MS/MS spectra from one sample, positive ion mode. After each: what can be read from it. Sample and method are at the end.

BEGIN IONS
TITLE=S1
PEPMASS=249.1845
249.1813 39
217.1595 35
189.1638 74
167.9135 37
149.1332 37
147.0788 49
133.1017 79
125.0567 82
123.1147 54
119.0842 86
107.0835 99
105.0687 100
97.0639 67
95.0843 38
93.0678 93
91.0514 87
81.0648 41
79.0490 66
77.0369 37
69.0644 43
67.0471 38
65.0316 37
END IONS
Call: Ion formula probably C16H25O2+. A better scan would help confirm this. Some main peaks are unassigned, so the spectrum may be mixed. Eluted at 4.3 min.

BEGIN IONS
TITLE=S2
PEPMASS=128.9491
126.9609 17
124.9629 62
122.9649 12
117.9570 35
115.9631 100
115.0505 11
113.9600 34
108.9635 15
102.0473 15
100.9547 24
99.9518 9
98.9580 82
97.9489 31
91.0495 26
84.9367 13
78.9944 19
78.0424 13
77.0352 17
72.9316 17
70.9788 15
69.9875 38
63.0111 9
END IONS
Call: Likely inorganic or metal-containing ion. Eluted at 4.3 min.

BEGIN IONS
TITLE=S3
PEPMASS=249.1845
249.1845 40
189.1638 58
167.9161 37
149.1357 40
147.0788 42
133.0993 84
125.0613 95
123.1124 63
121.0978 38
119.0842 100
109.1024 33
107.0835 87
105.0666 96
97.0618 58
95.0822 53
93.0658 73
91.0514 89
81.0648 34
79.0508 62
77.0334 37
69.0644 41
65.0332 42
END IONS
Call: Ion formula C16H25O2+; adduct and structure open. Some main peaks are unassigned, so the spectrum may be mixed. Eluted at 4.2 min.

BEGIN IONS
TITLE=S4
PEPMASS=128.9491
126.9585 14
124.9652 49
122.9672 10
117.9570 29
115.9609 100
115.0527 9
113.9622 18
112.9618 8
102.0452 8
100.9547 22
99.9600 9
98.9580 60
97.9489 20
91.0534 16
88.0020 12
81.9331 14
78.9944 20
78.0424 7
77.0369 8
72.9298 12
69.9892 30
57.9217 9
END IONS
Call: Likely inorganic or metal-containing ion. Eluted at 4.4 min.

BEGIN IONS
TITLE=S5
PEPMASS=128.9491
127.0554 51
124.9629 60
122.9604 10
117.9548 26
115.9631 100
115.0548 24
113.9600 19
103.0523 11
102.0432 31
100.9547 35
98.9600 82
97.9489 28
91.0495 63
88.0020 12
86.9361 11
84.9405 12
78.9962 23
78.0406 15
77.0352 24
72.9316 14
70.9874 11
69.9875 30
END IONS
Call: Precursor loses CO to 100.9547. Eluted at 4.2 min.

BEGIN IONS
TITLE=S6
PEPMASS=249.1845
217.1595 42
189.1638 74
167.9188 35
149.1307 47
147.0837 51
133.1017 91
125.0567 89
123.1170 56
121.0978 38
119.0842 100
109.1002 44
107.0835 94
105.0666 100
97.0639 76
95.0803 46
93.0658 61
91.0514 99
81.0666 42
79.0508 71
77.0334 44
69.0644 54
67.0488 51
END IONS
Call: Ion formula probably C16H25O2+. A better scan would help confirm this. Some main peaks are unassigned, so the spectrum may be mixed. Eluted at 4.2 min.

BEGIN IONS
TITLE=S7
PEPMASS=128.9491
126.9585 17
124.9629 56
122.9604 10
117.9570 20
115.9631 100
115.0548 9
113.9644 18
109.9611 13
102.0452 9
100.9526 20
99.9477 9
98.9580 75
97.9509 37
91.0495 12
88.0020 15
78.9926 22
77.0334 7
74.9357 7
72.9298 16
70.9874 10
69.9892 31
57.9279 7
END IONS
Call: Likely inorganic or metal-containing ion. Eluted at 4.4 min.

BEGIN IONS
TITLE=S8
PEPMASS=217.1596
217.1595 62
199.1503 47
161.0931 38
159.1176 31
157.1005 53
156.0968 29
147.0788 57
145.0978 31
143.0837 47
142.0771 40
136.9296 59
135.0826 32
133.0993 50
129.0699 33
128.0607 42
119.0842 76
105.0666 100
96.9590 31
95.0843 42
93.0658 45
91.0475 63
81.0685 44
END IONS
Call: Ion formula probably C15H21O+. Some main peaks are unassigned, so the spectrum may be mixed. Eluted at 4.2 min.

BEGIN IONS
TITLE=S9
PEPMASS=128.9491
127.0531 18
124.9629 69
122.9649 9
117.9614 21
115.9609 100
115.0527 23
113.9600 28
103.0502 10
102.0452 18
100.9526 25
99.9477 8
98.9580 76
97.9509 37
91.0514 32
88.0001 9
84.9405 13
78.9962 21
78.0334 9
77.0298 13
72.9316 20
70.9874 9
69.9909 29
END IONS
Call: Likely inorganic or metal-containing ion. Eluted at 4.2 min.

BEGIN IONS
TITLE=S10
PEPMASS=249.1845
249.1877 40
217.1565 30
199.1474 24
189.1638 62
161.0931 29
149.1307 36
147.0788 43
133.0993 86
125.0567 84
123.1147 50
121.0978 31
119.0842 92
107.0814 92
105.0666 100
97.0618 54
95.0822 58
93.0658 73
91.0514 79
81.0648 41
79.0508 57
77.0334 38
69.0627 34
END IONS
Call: Ion formula C16H25O2+; adduct and structure open. Some main peaks are unassigned, so the spectrum may be mixed. Eluted at 4.5 min.

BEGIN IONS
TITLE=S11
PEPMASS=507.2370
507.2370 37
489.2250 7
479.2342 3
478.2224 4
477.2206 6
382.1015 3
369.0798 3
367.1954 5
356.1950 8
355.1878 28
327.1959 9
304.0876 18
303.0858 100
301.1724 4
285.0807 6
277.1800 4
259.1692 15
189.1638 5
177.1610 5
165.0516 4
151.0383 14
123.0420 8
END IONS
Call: Candidate ion formulas, none certain: C31H31N4O3+ (91% of fragment height). Eluted at 4.4 min.

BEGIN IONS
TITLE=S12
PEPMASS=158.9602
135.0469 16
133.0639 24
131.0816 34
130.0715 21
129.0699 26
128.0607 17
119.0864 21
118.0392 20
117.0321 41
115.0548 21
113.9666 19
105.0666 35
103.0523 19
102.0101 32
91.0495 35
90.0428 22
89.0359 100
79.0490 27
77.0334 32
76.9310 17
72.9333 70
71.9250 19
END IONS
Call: Unassigned. Eluted at 4.2 min.

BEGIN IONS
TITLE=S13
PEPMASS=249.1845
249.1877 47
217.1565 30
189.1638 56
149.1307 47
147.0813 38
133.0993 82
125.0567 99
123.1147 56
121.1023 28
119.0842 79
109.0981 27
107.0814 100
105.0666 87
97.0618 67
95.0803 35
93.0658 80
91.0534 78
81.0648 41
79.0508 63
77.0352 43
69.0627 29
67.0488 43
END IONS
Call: Precursor loses C2H4O2 to 189.1638. Eluted at 4.4 min.

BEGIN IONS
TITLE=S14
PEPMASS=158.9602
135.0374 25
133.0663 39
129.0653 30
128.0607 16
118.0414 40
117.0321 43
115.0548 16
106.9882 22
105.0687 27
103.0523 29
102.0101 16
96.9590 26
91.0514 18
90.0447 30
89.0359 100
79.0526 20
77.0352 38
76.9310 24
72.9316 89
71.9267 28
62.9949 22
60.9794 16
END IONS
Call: Unassigned. Eluted at 4.4 min.

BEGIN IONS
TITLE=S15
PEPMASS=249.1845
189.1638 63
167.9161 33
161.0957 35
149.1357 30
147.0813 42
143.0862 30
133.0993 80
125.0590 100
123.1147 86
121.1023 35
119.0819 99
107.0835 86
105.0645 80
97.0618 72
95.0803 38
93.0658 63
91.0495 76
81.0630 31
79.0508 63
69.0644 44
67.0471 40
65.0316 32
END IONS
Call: Ion formula C16H25O2+; adduct and structure open. Some main peaks are unassigned, so the spectrum may be mixed. Eluted at 4.3 min.

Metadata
Organism: Tasmannia piperita
Instrument: Xevo G2 XS Tof
Preparation in this study: Plant extract analysed by UPLC-QTOF (Xevo G2 XS) in data-dependent acquisition mode.
Material: plant extract
Method: collision energy ramp 15-30 V
Title: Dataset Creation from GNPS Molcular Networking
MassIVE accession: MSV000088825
